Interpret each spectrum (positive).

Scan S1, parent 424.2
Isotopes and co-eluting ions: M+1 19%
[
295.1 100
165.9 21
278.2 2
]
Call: Best ion formula, uncertain: C19H26N3O8+. This spectrum alone may not be enough to confirm it. Retention time: 36.7 min. Energy setting: 35.

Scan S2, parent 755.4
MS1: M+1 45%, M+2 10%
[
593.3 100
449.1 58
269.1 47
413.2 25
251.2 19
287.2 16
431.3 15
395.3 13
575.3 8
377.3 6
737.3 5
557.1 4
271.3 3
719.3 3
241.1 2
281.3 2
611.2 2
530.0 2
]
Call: Best ion formula, uncertain: C39H63O14+. This spectrum alone may not be enough to confirm it. Retention time: 44.1 min. Energy setting: 35.

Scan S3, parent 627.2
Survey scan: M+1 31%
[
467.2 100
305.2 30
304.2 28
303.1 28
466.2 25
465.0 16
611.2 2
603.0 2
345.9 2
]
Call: [M+H]+ of C27H30O17; a weak lead is Quercetin 3-O-sophoroside, O=c1c(OC2OC(CO)C(O)C(O)C2OC2OC(CO)C(O)C(O)C2O)c(-c2ccc(O)c(O)c2)oc2cc(O)cc(O)c12 or something close to it. This spectrum alone may not be enough to confirm it. Retention time: 40.0 min. Energy setting: 35.
Candidates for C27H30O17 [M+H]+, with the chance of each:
q-Gal-glu, O=c1c(OC2OC(CO)C(O)C(O)C2O)c(-c2ccc(O)c(O)c2)oc2cc(OC3OC(CO)C(O)C(O)C3O)cc(O)c12 17%
Quercetin 3-gentiobioside, O=c1c(OC2OC(COC3OC(CO)C(O)C(O)C3O)C(O)C(O)C2O)c(-c2ccc(O)c(O)c2)oc2cc(O)cc(O)c12 5%
Quercetin 3-O-sophoroside, O=c1c(OC2OC(CO)C(O)C(O)C2OC2OC(CO)C(O)C(O)C2O)c(-c2ccc(O)c(O)c2)oc2cc(O)cc(O)c12 5%
Quercetin-3,4'-O-di-beta-glucoside, O=c1c(OC2OC(CO)C(O)C(O)C2O)c(-c2ccc(OC3OC(CO)C(O)C(O)C3O)c(O)c2)oc2cc(O)cc(O)c12 3%
Quercetin 3-beta-laminaribioside, O=c1c(OC2OC(CO)C(O)C(OC3OC(CO)C(O)C(O)C3O)C2O)c(-c2ccc(O)c(O)c2)oc2cc(O)cc(O)c12 3%
not listed 67%

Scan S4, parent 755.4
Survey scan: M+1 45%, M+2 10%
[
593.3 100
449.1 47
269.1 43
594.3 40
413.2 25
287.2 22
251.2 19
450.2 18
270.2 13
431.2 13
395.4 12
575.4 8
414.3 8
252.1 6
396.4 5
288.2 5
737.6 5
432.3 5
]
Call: Best ion formula, uncertain: C39H63O14+. This spectrum alone may not be enough to confirm it. Retention time: 44.1 min. Energy setting: 35.

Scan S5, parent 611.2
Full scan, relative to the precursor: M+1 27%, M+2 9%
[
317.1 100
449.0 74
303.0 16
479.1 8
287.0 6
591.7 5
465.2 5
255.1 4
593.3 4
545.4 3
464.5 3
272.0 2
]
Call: Best ion formula, uncertain: C27H31O16+. This spectrum alone may not be enough to confirm it. Retention time: 42.5 min. Energy setting: 35.

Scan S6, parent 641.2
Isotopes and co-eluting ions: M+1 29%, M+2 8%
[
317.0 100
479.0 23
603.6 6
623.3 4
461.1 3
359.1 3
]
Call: Best ion formula, uncertain: C28H33O17+. This spectrum alone may not be enough to confirm it. Retention time: 41.0 min. Energy setting: 35.

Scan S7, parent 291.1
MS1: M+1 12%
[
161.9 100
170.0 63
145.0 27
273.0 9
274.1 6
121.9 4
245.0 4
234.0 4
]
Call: Best ion formula, uncertain: C11H19N2O5S+. This spectrum alone may not be enough to confirm it. Retention time: 35.1 min. Energy setting: 35.

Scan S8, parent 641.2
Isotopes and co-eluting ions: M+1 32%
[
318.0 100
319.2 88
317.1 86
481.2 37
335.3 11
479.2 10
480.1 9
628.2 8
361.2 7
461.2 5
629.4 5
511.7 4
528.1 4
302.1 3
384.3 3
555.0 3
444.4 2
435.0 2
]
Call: Best ion formula, uncertain: C28H33O17+. This spectrum alone may not be enough to confirm it. Retention time: 40.4 min. Energy setting: 35.

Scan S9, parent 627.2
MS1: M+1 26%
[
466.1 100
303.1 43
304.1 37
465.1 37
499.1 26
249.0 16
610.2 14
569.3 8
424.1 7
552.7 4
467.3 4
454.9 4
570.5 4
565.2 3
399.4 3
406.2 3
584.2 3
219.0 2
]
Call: Best ion formula, uncertain: C27H31O17+. This spectrum alone may not be enough to confirm it. Retention time: 43.7 min. Energy setting: 35.

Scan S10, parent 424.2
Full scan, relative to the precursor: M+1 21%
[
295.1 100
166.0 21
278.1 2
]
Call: Best ion formula, uncertain: C19H26N3O8+. This spectrum alone may not be enough to confirm it. Retention time: 36.8 min. Energy setting: 35.

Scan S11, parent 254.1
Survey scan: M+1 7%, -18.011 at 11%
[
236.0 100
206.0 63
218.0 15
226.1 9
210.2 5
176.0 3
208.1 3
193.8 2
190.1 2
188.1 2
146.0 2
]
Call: Best ion formula, uncertain: C12H16NO5+. This spectrum alone may not be enough to confirm it. Retention time: 43.0 min. Energy setting: 35.

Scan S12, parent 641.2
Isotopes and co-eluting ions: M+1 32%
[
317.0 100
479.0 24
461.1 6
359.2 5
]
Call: Best ion formula, uncertain: C28H33O17+. This spectrum alone may not be enough to confirm it. Retention time: 40.4 min. Energy setting: 35.

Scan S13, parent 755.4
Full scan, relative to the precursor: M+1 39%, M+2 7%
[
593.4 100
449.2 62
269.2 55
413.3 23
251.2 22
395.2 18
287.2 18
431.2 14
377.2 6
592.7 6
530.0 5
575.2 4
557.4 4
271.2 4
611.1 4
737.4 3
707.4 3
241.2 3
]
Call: Best ion formula, uncertain: C39H63O14+. This spectrum alone may not be enough to confirm it. Retention time: 44.2 min. Energy setting: 35.

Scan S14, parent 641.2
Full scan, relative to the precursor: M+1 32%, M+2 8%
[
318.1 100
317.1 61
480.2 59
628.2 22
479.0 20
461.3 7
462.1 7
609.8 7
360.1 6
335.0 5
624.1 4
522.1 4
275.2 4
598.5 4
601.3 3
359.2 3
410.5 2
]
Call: Best ion formula, uncertain: C28H33O17+. This spectrum alone may not be enough to confirm it. Retention time: 40.3 min. Energy setting: 35.

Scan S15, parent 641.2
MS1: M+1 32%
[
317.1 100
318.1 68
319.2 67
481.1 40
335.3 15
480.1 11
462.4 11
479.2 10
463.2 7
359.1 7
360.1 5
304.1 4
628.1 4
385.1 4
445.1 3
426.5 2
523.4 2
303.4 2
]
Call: Best ion formula, uncertain: C28H33O17+. This spectrum alone may not be enough to confirm it. Retention time: 40.5 min. Energy setting: 35.

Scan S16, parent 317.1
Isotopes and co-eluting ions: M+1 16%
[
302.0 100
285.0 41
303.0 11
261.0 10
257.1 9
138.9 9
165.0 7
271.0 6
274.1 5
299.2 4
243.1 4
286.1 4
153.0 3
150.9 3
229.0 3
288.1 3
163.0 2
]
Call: Best ion formula, uncertain: C16H13O7+. This spectrum alone may not be enough to confirm it. Retention time: 40.6 min. Energy setting: 35.

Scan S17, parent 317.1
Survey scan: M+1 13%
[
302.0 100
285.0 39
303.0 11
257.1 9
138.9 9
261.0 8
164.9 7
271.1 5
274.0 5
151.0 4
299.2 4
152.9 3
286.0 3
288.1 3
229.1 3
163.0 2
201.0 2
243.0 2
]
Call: Best ion formula, uncertain: C16H13O7+. This spectrum alone may not be enough to confirm it. Retention time: 40.6 min. Energy setting: 35.

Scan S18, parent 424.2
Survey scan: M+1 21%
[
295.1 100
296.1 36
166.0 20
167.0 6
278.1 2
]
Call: Best ion formula, uncertain: C19H26N3O8+. This spectrum alone may not be enough to confirm it. Retention time: 36.8 min. Energy setting: 35.
Candidates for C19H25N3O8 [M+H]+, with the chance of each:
NC(CCC(=O)NC(CCC(=O)NC(Cc1ccccc1)C(=O)O)C(=O)O)C(=O)O (in silico) 10%
not listed 90%

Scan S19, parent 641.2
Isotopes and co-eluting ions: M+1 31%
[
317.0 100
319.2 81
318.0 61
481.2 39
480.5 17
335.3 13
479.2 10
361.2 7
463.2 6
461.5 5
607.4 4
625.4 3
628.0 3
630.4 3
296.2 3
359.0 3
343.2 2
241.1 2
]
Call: Best ion formula, uncertain: C28H33O17+. This spectrum alone may not be enough to confirm it. Retention time: 40.5 min. Energy setting: 35.

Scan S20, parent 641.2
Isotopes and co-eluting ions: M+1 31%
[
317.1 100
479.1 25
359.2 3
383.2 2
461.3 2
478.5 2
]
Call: Best ion formula, uncertain: C28H33O17+. This spectrum alone may not be enough to confirm it. Retention time: 40.9 min. Energy setting: 35.

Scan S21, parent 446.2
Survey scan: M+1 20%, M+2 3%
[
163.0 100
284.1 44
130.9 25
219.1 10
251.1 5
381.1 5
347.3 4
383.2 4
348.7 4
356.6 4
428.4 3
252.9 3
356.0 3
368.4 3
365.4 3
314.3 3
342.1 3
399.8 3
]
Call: Best ion formula, uncertain: C19H28NO11+. This spectrum alone may not be enough to confirm it. Retention time: 42.6 min. Energy setting: 35.

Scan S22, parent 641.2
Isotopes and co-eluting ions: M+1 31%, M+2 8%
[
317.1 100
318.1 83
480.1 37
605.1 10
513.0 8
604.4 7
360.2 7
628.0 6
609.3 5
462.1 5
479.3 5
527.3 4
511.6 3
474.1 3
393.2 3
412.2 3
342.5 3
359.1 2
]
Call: Best ion formula, uncertain: C28H33O17+. This spectrum alone may not be enough to confirm it. Retention time: 40.8 min. Energy setting: 35.

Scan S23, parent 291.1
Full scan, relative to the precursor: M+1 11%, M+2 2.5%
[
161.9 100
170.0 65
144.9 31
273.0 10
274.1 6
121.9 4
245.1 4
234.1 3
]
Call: Best ion formula, uncertain: C11H19N2O5S+. This spectrum alone may not be enough to confirm it. Retention time: 35.1 min. Energy setting: 35.

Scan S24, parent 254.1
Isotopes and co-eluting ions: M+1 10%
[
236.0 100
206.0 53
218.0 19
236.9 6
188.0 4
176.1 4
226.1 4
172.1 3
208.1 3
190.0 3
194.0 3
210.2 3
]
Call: Best ion formula, uncertain: C12H16NO5+. This spectrum alone may not be enough to confirm it. Retention time: 36.4 min. Energy setting: 35.

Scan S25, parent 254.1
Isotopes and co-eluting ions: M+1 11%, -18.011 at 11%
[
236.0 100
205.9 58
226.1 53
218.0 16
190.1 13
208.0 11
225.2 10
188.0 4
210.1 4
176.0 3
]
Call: Best ion formula, uncertain: C12H16NO5+. This spectrum alone may not be enough to confirm it. Retention time: 43.1 min. Energy setting: 35.

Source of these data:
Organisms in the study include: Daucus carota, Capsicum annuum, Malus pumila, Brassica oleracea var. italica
Mass spectrometer: LTQ-FT (Thermo Fisher Scientific)
Sample: isolate: KDRI2022_SE62_KP012; tissue: peeled bulb; organism: Allium cepa
Dataset: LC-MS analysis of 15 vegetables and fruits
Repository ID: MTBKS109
